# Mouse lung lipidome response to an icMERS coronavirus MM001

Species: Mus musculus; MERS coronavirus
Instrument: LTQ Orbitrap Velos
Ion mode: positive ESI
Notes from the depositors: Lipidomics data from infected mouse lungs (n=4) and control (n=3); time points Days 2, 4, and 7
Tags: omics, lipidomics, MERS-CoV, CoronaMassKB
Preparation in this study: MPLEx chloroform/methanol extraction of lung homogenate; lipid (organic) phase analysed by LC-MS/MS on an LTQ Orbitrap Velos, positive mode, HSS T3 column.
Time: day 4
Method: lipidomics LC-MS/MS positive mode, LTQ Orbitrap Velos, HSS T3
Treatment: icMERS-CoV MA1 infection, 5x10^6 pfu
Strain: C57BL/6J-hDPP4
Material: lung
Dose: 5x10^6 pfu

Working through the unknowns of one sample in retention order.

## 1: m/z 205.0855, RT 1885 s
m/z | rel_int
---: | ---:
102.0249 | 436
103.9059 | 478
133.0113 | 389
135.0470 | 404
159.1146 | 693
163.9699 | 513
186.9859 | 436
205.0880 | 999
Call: Ion formula probably C12H13O3+. A better scan would help confirm this.

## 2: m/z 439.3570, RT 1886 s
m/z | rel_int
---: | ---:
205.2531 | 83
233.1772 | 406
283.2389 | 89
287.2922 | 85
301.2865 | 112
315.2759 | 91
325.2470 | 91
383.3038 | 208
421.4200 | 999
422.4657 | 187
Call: Ion formula probably C30H47O2+.

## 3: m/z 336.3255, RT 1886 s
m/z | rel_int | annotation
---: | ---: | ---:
95.0856 | 206 | C7H11+
97.1012 | 149 | C7H13+
98.0964 | 112 | C6H12N+
109.1012 | 197 | C8H13+
121.1012 | 106 | C9H13+
123.1168 | 157 | C9H15+
135.1167 | 119 | C10H15+
301.2888 | 492 | C22H37+
319.2994 | 952 | C22H39O+
336.3263 | 999 | C22H42NO+ precursor
Call: Tentatively the lipid FA 22:2 amide (C22H41NO, [M+H]+). Estimated probability 0.81.

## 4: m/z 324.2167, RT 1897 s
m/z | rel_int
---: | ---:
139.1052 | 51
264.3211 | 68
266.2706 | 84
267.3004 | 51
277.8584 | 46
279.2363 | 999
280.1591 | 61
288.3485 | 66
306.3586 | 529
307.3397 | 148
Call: Ion formula probably C18H30NO4+.

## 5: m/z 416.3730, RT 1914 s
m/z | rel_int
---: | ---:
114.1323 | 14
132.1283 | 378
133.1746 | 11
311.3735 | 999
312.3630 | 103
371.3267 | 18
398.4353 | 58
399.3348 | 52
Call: Ion formula probably C24H50NO4+.

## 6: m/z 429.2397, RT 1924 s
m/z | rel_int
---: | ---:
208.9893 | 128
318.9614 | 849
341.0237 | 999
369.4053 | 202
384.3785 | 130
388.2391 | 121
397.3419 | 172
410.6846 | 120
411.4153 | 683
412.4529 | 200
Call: Reads as siloxane background ion. A better scan would help confirm this. Estimated probability 0.93.

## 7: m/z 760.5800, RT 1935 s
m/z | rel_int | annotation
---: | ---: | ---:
184.0239 | 999 | C7H6NO5+
184.9623 | 52 | 
494.3445 | 36 | 
575.5638 | 27 | 
617.5344 | 30 | 
619.6146 | 72 | 
636.6929 | 25 | 
662.6080 | 26 | 
742.6100 | 190 | 
743.6543 | 71 | 
Call: Ion formula probably C42H83NO8P+. Estimated probability 0.66.

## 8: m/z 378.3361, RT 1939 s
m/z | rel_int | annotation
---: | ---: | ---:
135.0701 | 35 | 
149.1448 | 28 | 
177.1773 | 28 | 
205.2283 | 31 | 
223.2772 | 39 | 
277.3157 | 32 | 
279.2672 | 33 | 
343.3164 | 58 | 
360.3924 | 110 | 
361.3338 | 999 | C24H43NO+•
Call: Ion formula probably C24H44NO2+. Estimated probability 0.86.

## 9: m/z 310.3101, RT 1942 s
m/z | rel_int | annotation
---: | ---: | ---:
97.0919 | 127 | 
142.1833 | 64 | 
163.2064 | 13 | 
170.1985 | 183 | 
199.1541 | 15 | 
226.2542 | 999 | C15H32N+
227.0114 | 50 | 
251.3131 | 14 | 
274.2886 | 13 | 
282.3036 | 28 | 
Call: Likely formula C20H39NO ([M+H]+, ion C20H40NO+). Estimated probability 0.73.

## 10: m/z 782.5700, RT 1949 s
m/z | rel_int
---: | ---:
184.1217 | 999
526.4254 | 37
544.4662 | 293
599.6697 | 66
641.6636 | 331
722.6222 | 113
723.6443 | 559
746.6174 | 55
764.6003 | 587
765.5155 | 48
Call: Ion formula probably C44H81NO8P+. A better scan would help confirm this. Some main peaks are unassigned, so the spectrum may be mixed.

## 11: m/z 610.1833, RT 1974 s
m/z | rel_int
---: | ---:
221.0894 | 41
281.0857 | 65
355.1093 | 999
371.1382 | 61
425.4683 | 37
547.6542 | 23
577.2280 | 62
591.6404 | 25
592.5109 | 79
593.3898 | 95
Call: Reads as siloxane background ion. A better scan would help confirm this. Estimated probability 0.93.

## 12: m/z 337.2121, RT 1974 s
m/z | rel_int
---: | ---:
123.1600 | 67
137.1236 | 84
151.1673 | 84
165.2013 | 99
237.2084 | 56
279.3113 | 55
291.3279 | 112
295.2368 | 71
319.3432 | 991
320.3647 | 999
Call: Ion formula probably C18H29N2O4+. Some main peaks are unassigned, so the spectrum may be mixed.

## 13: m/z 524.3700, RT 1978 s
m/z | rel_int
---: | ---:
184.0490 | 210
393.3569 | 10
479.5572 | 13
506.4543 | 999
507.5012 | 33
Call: Ion formula C26H55NO7P+; adduct and structure open. Some main peaks are unassigned, so the spectrum may be mixed.

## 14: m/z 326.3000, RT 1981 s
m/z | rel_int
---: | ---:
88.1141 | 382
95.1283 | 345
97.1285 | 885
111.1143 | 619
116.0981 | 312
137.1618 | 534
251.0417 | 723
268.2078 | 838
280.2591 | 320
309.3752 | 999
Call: Precursor loses C2H6O to 280.2591.

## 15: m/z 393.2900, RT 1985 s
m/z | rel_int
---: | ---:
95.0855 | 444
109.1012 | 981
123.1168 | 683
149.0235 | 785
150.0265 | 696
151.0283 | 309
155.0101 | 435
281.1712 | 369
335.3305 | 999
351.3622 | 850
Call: By mass alone: 123.1168 C9H15+, 109.1012 C8H13+, 95.0855 C7H11+.

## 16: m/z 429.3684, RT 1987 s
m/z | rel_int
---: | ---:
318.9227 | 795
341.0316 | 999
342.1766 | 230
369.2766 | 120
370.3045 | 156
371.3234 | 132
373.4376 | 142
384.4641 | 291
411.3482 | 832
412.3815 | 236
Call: Reads as siloxane background ion. A better scan would help confirm this. Estimated probability 0.93.

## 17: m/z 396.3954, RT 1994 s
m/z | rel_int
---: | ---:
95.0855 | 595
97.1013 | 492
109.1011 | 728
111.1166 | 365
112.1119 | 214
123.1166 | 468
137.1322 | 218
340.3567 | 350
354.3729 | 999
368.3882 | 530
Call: By mass alone: 137.1322 C10H17+, 123.1166 C9H15+, 112.1119 C7H14N+, 111.1166 C8H15+, 109.1011 C8H13+, 97.1013 C7H13+, 95.0855 C7H11+. Candidate ion formulas, none certain: C24H50N3O+ (score 0.09, explains 85%).

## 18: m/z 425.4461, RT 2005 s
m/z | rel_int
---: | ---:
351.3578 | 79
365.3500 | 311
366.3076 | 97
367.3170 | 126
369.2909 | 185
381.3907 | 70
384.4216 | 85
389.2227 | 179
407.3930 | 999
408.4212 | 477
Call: Ion formula probably C27H57N2O+.

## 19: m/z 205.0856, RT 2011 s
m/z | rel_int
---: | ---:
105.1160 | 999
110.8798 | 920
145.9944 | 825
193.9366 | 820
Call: Ion formula probably C12H13O3+.

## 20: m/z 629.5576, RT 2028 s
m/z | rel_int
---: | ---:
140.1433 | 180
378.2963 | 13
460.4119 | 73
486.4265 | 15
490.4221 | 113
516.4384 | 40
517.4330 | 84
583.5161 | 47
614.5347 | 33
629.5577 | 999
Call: Precursor loses C2H6O to 583.5161. By mass alone: 140.1433 C9H18N+.

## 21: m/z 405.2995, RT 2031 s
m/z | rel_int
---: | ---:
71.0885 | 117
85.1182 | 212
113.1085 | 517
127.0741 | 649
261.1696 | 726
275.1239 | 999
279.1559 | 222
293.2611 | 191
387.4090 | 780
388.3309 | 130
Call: Ion formula C25H41O4+; adduct and structure open. A better scan would help confirm this. Some main peaks are unassigned, so the spectrum may be mixed.

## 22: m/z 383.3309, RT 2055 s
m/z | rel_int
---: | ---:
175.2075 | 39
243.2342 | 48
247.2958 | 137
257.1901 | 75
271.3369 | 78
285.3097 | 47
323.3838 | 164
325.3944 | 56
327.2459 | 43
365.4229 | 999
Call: Ion formula probably C27H43O+. This ion alone may not settle the call.

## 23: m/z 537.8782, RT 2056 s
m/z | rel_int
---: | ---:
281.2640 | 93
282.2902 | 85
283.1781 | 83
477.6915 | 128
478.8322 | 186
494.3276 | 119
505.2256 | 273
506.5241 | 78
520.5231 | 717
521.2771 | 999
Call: Reads as inorganic or metal-containing ion. A better scan would help confirm this. Estimated probability 0.78.

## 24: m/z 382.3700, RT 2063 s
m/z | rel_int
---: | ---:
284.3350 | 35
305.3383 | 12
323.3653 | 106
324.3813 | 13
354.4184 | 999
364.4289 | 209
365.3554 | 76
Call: Ion formula probably C24H48NO2+. Some main peaks are unassigned, so the spectrum may be mixed.

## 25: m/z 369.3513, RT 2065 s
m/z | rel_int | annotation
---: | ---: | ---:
95.0855 | 54 | C7H11+
109.1012 | 65 | C8H13+
135.1167 | 100 | C10H15+
147.1167 | 107 | C11H15+
161.1324 | 121 | C12H17+
175.1479 | 59 | C13H19+
259.2415 | 62 | C19H31+
324.3261 | 235 | 
327.0782 | 70 | 
369.3536 | 999 | C27H45+ precursor
Call: Ion formula C27H45+; adduct and structure open. Estimated probability 1.00.
Possible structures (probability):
Cholesterol, CC(C)CCCC(C)C1CCC2C3CC=C4CC(O)CCC4(C)C3CCC12C as [M+H-H2O]+ 0.29
5-beta-cholestan-3-beta,6-beta-diol, CC(C)CCCC(C)C1CCC2C3CC(O)C4CC(O)CCC4(C)C3CCC12C as [M+H-2H2O]+ 0.10
CC(C)CCCC(C)C1CCC2C3CCC4CC(O)CC(O)C4(C)C3CCC12C as [M+H-2H2O]+ 0.05
5beta-cholestane-3alpha,7alpha-diol, CC(C)CCCC(C)C1CCC2C3C(O)CC4CC(O)CCC4(C)C3CCC12C as [M+H-2H2O]+ 0.04
5alpha-Hydroxycholesterol, CC(C)CCCC(C)C1CCC2C3CCC4(O)CC(O)CCC4(C)C3CCC12C as [M+H-2H2O]+ 0.03
other 0.49

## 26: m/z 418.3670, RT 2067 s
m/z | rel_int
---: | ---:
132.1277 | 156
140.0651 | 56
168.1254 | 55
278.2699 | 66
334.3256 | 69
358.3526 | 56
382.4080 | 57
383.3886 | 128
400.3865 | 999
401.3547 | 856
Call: Ion formula probably C27H48NO2+. Some main peaks are unassigned, so the spectrum may be mixed.

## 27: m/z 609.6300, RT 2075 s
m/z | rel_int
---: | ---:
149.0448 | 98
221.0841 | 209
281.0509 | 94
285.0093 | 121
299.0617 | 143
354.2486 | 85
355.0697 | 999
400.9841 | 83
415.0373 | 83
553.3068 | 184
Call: Reads as siloxane background ion. Estimated probability 0.95.

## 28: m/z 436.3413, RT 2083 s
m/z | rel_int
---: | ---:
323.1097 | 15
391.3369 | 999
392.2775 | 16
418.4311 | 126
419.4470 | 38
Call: Ion formula probably C26H46NO4+. Some main peaks are unassigned, so the spectrum may be mixed.

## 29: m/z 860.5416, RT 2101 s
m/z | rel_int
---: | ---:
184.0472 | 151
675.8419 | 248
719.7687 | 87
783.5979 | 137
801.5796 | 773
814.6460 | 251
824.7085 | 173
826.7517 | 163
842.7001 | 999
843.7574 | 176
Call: Ion formula probably C48H79NO10P+. This ion alone may not settle the call. Some main peaks are unassigned, so the spectrum may be mixed.

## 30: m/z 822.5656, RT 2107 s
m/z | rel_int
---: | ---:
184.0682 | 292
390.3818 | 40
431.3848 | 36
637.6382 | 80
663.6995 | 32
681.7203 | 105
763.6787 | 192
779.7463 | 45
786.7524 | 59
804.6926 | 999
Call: Ion formula probably C46H81NO9P+. Some main peaks are unassigned, so the spectrum may be mixed.

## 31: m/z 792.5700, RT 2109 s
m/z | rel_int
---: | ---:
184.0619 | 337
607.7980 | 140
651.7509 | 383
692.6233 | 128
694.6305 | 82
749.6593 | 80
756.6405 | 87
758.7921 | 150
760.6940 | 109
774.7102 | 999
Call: Ion formula probably C42H83NO10P+. Some main peaks are unassigned, so the spectrum may be mixed.

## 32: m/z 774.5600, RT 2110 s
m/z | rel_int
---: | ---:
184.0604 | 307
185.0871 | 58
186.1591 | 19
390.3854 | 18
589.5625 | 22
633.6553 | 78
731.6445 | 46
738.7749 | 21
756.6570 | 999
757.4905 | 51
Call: Ion formula probably C42H81NO9P+. A better scan would help confirm this. Some main peaks are unassigned, so the spectrum may be mixed.

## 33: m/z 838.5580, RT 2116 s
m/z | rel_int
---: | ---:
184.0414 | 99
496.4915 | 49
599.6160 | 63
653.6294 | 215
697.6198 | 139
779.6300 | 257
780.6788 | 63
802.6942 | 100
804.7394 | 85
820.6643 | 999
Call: Ion formula probably C46H81NO10P+. Some main peaks are unassigned, so the spectrum may be mixed.

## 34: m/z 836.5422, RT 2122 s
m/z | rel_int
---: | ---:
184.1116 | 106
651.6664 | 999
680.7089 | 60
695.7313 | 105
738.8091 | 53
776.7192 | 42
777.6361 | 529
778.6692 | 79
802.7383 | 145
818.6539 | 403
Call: Ion formula C46H79NO10P+; adduct and structure open. A better scan would help confirm this. Some main peaks are unassigned, so the spectrum may be mixed.
